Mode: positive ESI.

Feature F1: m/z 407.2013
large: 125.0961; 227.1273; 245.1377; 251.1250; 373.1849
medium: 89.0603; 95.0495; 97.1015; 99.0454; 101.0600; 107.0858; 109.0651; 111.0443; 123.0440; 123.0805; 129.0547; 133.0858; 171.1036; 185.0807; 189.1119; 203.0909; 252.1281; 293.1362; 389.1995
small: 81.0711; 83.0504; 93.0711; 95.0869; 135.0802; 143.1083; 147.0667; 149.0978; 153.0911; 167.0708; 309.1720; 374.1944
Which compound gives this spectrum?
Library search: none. No confident formula. Small ions: 147.0667 C7H7N4+, 129.0547 C6H9O3+, 125.0961 C8H13O+, 111.0443 C6H7O2+, 109.0651 C7H9O+, 107.0858 C8H11+, 101.0600 C5H9O2+, 97.1015 C7H13+, 95.0495 C6H7O+, 89.0603 C4H9O2+. Commonly read as 89.0603 (polyethylene glycol unit), though other structures fit. Elutes at 204 s.

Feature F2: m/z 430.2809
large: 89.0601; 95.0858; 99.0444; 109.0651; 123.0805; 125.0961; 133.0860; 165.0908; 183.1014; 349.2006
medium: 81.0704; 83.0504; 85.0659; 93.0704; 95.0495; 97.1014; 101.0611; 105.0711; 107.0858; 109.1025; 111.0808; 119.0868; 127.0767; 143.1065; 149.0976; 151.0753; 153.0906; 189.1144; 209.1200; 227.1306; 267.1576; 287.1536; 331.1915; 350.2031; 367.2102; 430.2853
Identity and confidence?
Tentative composition C22H40NO7+. This scan alone may not settle the call. Confidence 0.89. Elutes at 204 s.
Fragment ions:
  m/z 81.0704 C6H9+
  m/z 89.0601 C4H9O2+
  m/z 93.0704 C7H9+
  m/z 95.0495 C6H7O+
  m/z 95.0858 C7H11+
  m/z 97.1014 C7H13+
  m/z 99.0444 C5H7O2+
  m/z 107.0858 C8H11+
  m/z 109.0651 C7H9O+
  m/z 111.0808 C7H11O+
  m/z 123.0805 C8H11O+
  m/z 125.0961 C8H13O+
  m/z 143.1065 C8H15O2+
  m/z 151.0753 C9H11O2+
  m/z 153.0906 C9H13O2+
  m/z 165.0908 C10H13O2+
  m/z 183.1014 C10H15O3+
  m/z 189.1144 C12H15NO+•
  m/z 209.1200 C15H15N+•
  m/z 227.1306 C15H17NO+•
  m/z 331.1915 C20H27O4+ (loss of C2H13NO3)
  m/z 349.2006 C20H29O5+ (loss of C2H11NO2)
  m/z 367.2102 C20H31O6+ (loss of C2H9NO)
  m/z 430.2853 precursor

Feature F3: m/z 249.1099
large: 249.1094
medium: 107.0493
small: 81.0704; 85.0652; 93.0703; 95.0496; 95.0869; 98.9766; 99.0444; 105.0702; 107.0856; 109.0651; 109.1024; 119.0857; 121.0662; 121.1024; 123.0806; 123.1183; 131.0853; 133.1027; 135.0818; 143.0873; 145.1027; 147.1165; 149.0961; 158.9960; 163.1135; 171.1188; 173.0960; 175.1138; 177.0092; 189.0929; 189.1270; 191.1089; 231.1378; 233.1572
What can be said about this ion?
The ion is C12H18NaO4+. This scan alone may not settle the call. Elutes at 205 s.

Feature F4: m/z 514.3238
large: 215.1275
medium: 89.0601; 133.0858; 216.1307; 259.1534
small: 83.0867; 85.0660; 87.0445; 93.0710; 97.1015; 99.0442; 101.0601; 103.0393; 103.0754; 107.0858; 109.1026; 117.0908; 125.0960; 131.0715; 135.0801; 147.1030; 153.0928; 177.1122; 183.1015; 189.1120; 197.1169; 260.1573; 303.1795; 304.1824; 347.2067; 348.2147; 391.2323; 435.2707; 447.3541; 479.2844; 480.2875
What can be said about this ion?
C23H48NO11+; most likely C23H44O11 as [M+NH4]+. No structure assigned. Confidence 0.80. Elutes at 205 s.
Fragment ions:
  m/z 87.0445 C4H7O2+
  m/z 89.0601 C4H9O2+
  m/z 97.1015 C7H13+
  m/z 125.0960 C8H13O+
  m/z 215.1275 C11H19O4+
  m/z 259.1534 C13H23O5+
  m/z 479.2844 C23H43O10+ (loss of H2O + NH3)

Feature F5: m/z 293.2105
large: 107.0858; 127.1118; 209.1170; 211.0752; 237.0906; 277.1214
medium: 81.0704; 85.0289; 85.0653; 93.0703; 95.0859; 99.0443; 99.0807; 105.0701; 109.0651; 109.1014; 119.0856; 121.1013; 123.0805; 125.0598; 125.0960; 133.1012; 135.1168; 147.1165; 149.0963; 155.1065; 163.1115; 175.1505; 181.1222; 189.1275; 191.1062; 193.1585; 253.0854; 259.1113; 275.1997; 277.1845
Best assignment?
The ion is C18H29O3+. Confidence 0.98. Elutes at 206 s.
Fragment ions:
  m/z 81.0704 C6H9+
  m/z 85.0289 C4H5O2+
  m/z 85.0653 C5H9O+
  m/z 93.0703 C7H9+
  m/z 95.0859 C7H11+
  m/z 99.0443 C5H7O2+
  m/z 99.0807 C6H11O+
  m/z 105.0701 C8H9+
  m/z 107.0858 C8H11+
  m/z 109.0651 C7H9O+
  m/z 109.1014 C8H13+
  m/z 119.0856 C9H11+
  m/z 121.1013 C9H13+
  m/z 123.0805 C8H11O+
  m/z 125.0598 C7H9O2+
  m/z 125.0960 C8H13O+
  m/z 127.1118 C8H15O+
  m/z 135.1168 C10H15+
  m/z 147.1165 C11H15+
  m/z 149.0963 C10H13O+
  m/z 155.1065 C9H15O2+
  m/z 163.1115 C11H15O+
  m/z 181.1222 C11H17O2+
  m/z 189.1275 C13H17O+
  m/z 191.1062 C12H15O2+
  m/z 193.1585 C13H21O+
  m/z 209.1170 C12H17O3+ (loss of C6H12)
  m/z 275.1997 C18H27O2+ (loss of H2O)

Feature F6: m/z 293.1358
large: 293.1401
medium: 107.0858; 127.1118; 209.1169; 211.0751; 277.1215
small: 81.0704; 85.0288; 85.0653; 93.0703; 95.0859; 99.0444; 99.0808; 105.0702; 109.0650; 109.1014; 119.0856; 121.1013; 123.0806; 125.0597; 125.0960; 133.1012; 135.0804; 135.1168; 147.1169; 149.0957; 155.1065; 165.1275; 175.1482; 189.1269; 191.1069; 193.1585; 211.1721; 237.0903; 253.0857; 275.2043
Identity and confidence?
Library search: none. No confident formula. Small ions: 165.1275 C11H17O+, 147.1169 C11H15+, 135.1168 C10H15+, 127.1118 C8H15O+, 123.0806 C8H11O+, 121.1013 C9H13+, 119.0856 C9H11+, 109.1014 C8H13+, 109.0650 C7H9O+, 107.0858 C8H11+, 105.0702 C8H9+, 99.0808 C6H11O+, 99.0444 C5H7O2+, 95.0859 C7H11+, 93.0703 C7H9+, 85.0653 C5H9O+, 85.0288 C4H5O2+, 81.0704 C6H9+. Elutes at 206 s.

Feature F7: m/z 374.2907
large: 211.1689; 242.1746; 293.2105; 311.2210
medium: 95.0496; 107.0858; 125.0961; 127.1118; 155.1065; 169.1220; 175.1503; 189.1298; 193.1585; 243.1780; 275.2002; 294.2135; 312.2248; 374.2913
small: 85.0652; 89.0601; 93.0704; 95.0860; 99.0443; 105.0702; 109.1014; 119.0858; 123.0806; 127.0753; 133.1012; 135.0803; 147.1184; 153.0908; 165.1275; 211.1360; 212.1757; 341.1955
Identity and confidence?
Tentative composition C20H40NO5+. Confidence 0.75. Elutes at 207 s.
Fragment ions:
  m/z 85.0652 C5H9O+
  m/z 93.0704 C7H9+
  m/z 95.0496 C6H7O+
  m/z 95.0860 C7H11+
  m/z 99.0443 C5H7O2+
  m/z 105.0702 C8H9+
  m/z 107.0858 C8H11+
  m/z 109.1014 C8H13+
  m/z 119.0858 C9H11+
  m/z 123.0806 C8H11O+
  m/z 125.0961 C8H13O+
  m/z 127.0753 C7H11O2+
  m/z 127.1118 C8H15O+
  m/z 135.0803 C9H11O+
  m/z 153.0908 C9H13O2+
  m/z 155.1065 C9H15O2+
  m/z 165.1275 C11H17O+
  m/z 169.1220 C10H17O2+
  m/z 193.1585 C13H21O+
  m/z 211.1689 C13H23O2+
  m/z 242.1746 C13H24NO3+
  m/z 275.2002 C18H27O2+ (loss of C2H13NO3)
  m/z 293.2105 C18H29O3+ (loss of C2H11NO2)
  m/z 311.2210 C18H31O4+ (loss of C2H9NO)
  m/z 374.2913 precursor

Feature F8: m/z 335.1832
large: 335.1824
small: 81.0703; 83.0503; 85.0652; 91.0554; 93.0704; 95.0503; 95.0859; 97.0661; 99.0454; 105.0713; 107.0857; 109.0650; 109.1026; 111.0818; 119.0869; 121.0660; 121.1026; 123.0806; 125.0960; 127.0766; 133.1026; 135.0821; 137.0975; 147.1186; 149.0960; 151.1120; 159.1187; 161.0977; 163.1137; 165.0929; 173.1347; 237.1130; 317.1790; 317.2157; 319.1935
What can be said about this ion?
Tentative composition C17H28NaO5+. This scan alone may not settle the call. Elutes at 207 s.

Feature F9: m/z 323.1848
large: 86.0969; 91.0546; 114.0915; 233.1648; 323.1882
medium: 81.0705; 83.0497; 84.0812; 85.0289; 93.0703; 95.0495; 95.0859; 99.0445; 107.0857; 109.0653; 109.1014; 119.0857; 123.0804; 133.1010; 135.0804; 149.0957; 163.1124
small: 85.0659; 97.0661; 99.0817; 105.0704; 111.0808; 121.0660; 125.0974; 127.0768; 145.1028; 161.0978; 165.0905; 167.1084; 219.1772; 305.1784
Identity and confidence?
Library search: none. No confident formula. Small ions: 163.1124 C11H15O+, 119.0857 C9H11+, 114.0915 C6H12NO+, 111.0808 C7H11O+, 109.1014 C8H13+, 109.0653 C7H9O+, 107.0857 C8H11+, 105.0704 C8H9+, 99.0445 C5H7O2+, 95.0859 C7H11+, 95.0495 C6H7O+, 93.0703 C7H9+, 91.0546 C7H7+, 86.0969 C5H12N+, 85.0289 C4H5O2+, 84.0812 C5H10N+, 83.0497 C5H7O+, 81.0705 C6H9+. Commonly read as 91.0546 (benzyl or tropylium), 86.0969 (leucine or isoleucine immonium), though other structures fit. Elutes at 209 s.

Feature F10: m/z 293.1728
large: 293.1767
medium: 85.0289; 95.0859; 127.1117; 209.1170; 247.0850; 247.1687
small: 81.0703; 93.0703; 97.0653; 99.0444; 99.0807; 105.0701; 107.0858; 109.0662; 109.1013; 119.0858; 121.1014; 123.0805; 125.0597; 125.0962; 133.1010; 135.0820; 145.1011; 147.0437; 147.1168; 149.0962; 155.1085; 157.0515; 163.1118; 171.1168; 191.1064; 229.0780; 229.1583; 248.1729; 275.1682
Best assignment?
C17H25O4+; most likely C17H24O4 as [M+H]+. No structure assigned. This scan alone may not settle the call. Confidence 0.78. Elutes at 210 s.
Fragment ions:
  m/z 81.0703 C6H9+
  m/z 85.0289 C4H5O2+
  m/z 93.0703 C7H9+
  m/z 95.0859 C7H11+
  m/z 97.0653 C6H9O+
  m/z 99.0444 C5H7O2+
  m/z 99.0807 C6H11O+
  m/z 105.0701 C8H9+
  m/z 107.0858 C8H11+
  m/z 109.1013 C8H13+
  m/z 119.0858 C9H11+
  m/z 121.1014 C9H13+
  m/z 123.0805 C8H11O+
  m/z 125.0597 C7H9O2+
  m/z 125.0962 C8H13O+
  m/z 127.1117 C8H15O+
  m/z 145.1011 C11H13+
  m/z 147.0437 C9H7O2+
  m/z 147.1168 C11H15+
  m/z 149.0962 C10H13O+
  m/z 163.1118 C11H15O+
  m/z 171.1168 C13H15+
  m/z 191.1064 C12H15O2+
  m/z 209.1170 C12H17O3+ (loss of C5H8O)
  m/z 229.1583 C16H21O+ (loss of CH2O2 + H2O)
  m/z 247.1687 C16H23O2+ (loss of CH2O2)
  m/z 293.1767 precursor

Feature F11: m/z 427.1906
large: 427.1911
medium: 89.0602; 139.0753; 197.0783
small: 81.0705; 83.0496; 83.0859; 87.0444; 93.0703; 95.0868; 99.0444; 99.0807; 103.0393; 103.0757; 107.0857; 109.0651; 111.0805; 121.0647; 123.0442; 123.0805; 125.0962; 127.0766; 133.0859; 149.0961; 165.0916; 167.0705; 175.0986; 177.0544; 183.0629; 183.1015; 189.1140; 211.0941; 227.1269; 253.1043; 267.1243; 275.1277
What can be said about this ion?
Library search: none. No confident formula. Small ions: 165.0916 C10H13O2+, 125.0962 C8H13O+, 123.0805 C8H11O+, 123.0442 C7H7O2+, 111.0805 C7H11O+, 109.0651 C7H9O+, 107.0857 C8H11+, 103.0757 C5H11O2+, 103.0393 C4H7O3+, 99.0807 C6H11O+, 99.0444 C5H7O2+, 93.0703 C7H9+, 89.0602 C4H9O2+, 87.0444 C4H7O2+, 83.0859 C6H11+, 83.0496 C5H7O+, 81.0705 C6H9+. Commonly read as 89.0602 (polyethylene glycol unit), though other structures fit. Elutes at 211 s.

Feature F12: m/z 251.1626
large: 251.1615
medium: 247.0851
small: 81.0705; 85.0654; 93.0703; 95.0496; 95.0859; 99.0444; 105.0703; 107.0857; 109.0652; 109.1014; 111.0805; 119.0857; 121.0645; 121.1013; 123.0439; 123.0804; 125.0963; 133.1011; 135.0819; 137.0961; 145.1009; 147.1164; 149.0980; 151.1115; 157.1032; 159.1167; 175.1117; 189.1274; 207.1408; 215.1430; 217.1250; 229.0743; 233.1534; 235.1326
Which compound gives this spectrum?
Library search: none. No confident formula. Losses from the precursor: H2O to 233.1534, 2 H2O to 215.1430. Small ions: 159.1167 C12H15+, 147.1164 C11H15+, 145.1009 C11H13+, 125.0963 C8H13O+, 121.1013 C9H13+, 119.0857 C9H11+, 111.0805 C7H11O+, 109.1014 C8H13+, 109.0652 C7H9O+, 107.0857 C8H11+, 105.0703 C8H9+, 99.0444 C5H7O2+, 95.0859 C7H11+, 93.0703 C7H9+, 85.0654 C5H9O+, 81.0705 C6H9+. Elutes at 211 s.

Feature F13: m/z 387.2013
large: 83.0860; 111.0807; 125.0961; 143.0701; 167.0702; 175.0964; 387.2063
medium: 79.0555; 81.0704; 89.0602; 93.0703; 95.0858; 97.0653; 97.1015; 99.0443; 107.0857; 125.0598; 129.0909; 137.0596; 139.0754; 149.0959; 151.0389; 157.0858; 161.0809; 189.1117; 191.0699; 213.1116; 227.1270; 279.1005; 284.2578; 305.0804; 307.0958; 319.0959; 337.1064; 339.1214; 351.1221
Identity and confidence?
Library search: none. Candidate ion formulas, none certain: C19H31O8+ 0.77. If C19H31O8+: assigned ions: 227.1270 C12H19O4+, 213.1116 C11H17O4+, 191.0699 C11H11O3+, 189.1117 C9H17O4+, 175.0964 C8H15O4+, 167.0702 C9H11O3+, 161.0809 C7H13O4+, 157.0858 C8H13O3+, 151.0389 C8H7O3+, 149.0959 C10H13O+, 143.0701 C7H11O3+, 139.0754 C8H11O2+, 137.0596 C8H9O2+, 129.0909 C7H13O2+, 125.0961 C8H13O+, 125.0598 C7H9O2+, 111.0807 C7H11O+, 107.0857 C8H11+, 99.0443 C5H7O2+, 97.1015 C7H13+, 97.0653 C6H9O+, 95.0858 C7H11+, 93.0703 C7H9+, 89.0602 C4H9O2+, 83.0860 C6H11+, 81.0704 C6H9+. Elutes at 212 s.

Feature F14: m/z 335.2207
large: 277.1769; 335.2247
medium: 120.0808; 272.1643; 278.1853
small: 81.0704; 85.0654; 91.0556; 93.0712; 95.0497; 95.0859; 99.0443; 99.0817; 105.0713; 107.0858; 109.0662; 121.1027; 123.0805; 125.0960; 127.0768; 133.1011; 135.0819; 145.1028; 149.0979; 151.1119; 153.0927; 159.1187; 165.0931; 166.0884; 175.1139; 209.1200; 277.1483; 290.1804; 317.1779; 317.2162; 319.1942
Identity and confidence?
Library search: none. No confident formula. Small ions: 151.1119 C10H15O+, 123.0805 C8H11O+, 120.0808 C8H10N+, 107.0858 C8H11+, 99.0443 C5H7O2+, 95.0859 C7H11+, 95.0497 C6H7O+, 85.0654 C5H9O+, 81.0704 C6H9+. Commonly read as 120.0808 (phenylalanine immonium), though other structures fit. Elutes at 212 s.

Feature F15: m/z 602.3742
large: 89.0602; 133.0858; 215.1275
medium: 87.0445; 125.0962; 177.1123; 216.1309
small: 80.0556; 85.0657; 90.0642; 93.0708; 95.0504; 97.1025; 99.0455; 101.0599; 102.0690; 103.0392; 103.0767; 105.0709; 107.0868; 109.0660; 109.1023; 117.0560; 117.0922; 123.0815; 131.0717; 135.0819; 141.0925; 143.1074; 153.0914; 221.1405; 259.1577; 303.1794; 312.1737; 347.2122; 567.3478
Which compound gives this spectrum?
Tentative composition C27H56NO13+. Confidence 0.66. Elutes at 213 s.
Fragment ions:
  m/z 87.0445 C4H7O2+
  m/z 89.0602 C4H9O2+
  m/z 101.0599 C5H9O2+
  m/z 103.0392 C4H7O3+
  m/z 105.0709 C8H9+
  m/z 123.0815 C8H11O+
  m/z 125.0962 C8H13O+
  m/z 177.1123 C8H17O4+
  m/z 215.1275 C11H19O4+
  m/z 303.1794 C15H27O6+
  m/z 312.1737 C23H22N+
Structure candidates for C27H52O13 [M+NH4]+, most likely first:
  0.06 O=C(O)CCCCCCCC(=O)OCCOCCOCCOCCOCCOCCOCCOCCOCCO (in silico)
  0.05 C#CCOCCOCCOCCOCCOCCOCCOCCOCCOCCOCCOCCOCCO
  0.89 other

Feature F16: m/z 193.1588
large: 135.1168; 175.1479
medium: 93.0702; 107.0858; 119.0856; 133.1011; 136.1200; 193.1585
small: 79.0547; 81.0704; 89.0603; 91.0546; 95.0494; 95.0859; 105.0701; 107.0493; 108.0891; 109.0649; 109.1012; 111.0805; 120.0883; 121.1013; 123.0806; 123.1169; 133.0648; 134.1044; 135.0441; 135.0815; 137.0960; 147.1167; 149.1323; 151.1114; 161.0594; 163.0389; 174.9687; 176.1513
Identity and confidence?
C13H21O+; most likely C13H20O as [M+H]+. No structure assigned. Confidence 0.80. Elutes at 213 s.
Fragment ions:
  m/z 81.0704 C6H9+
  m/z 93.0702 C7H9+
  m/z 95.0859 C7H11+ (loss of C6H10O)
  m/z 105.0701 C8H9+ (loss of C5H12O)
  m/z 107.0858 C8H11+ (loss of C5H10O)
  m/z 119.0856 C9H11+ (loss of C4H10O)
  m/z 123.1169 C9H15+ (loss of C4H6O)
  m/z 135.1168 C10H15+ (loss of C3H6O)
  m/z 137.0960 C9H13O+ (loss of C4H8)
  m/z 147.1167 C11H15+ (loss of C2H6O)
  m/z 175.1479 C13H19+ (loss of H2O)
  m/z 193.1585 precursor
Structure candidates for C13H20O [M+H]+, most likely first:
  0.10 Ionone, CC(=O)C=CC1C(C)=CCCC1(C)C
  0.05 1-(3-methyl-6-prop-1-en-2-ylcyclohex-2-en-1-yl)propan-2-one, C=C(C)C1CCC(C)=CC1CC(C)=O
  0.04 pseudoionone, CC(=O)C=CC=C(C)CCC=C(C)C
  0.81 other

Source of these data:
Listed for the study as a whole: Homo sapiens, environmental samples
Acquired on: Orbitrap (Q-Exactive)
Preparation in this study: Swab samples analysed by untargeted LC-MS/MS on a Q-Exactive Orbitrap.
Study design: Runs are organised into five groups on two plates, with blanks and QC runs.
Material: swab
